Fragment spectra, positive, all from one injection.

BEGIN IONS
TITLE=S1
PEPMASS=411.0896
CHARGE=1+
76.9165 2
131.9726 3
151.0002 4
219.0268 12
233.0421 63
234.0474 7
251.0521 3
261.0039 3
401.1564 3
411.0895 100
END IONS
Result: Ion C16H20NaO11+, likely [M+Na]+ of C16H20O11; structure open. Another ion of the same compound would help confirm this. (p = 0.89). Retention 88 s.
Annotated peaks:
151.0002 C5H4NaO4+
219.0268 C9H8NaO5+
233.0421 C10H10NaO5+
251.0521 C10H12NaO6+
411.0895 C16H20NaO11+ precursor

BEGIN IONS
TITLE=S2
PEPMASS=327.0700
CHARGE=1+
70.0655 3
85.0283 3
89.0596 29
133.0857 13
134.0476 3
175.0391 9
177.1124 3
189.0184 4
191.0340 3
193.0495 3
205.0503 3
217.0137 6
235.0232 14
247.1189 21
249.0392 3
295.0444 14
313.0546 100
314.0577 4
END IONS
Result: Losses from the precursor: CH4O to 295.0444. Candidate ion formulas, none certain: C14H15O9+, score 0.88. Top candidate: [M+H]+ of C14H14O9. Assuming C14H15O9+: peaks explained: 313.0546 C13H13O9+, 295.0444 C13H11O8+, 235.0232 C11H7O6+, 175.0391 C10H7O3+, 89.0596 C4H9O2+. Retention 88 s.

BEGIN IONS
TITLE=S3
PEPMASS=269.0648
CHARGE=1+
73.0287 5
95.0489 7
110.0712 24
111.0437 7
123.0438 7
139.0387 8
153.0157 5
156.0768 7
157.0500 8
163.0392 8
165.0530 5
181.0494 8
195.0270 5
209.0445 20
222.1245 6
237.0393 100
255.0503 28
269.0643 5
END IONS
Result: Ion C12H13O7+, likely [M+H]+ of C12H12O7; structure open. (p = 0.73). Retention 86 s.
Annotated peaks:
73.0287 C3H5O2+
95.0489 C6H7O+
111.0437 C6H7O2+
123.0438 C7H7O2+
139.0387 C7H7O3+
157.0500 C7H9O4+
163.0392 C9H7O3+
181.0494 C9H9O4+ (loss of C3H4O3)
209.0445 C10H9O5+ (loss of C2H4O2)
237.0393 C11H9O6+ (loss of CH4O)
255.0503 C11H11O7+ (loss of CH2)
269.0643 C12H13O7+ precursor

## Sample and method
Source given for the study: environmental samples
MS platform: Q Exactive
Preparation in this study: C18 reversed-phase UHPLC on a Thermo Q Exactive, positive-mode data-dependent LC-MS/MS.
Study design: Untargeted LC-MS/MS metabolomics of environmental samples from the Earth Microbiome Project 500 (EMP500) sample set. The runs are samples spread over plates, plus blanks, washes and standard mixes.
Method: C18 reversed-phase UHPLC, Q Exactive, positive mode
Study: EMP 500 Metabolomics
Accession: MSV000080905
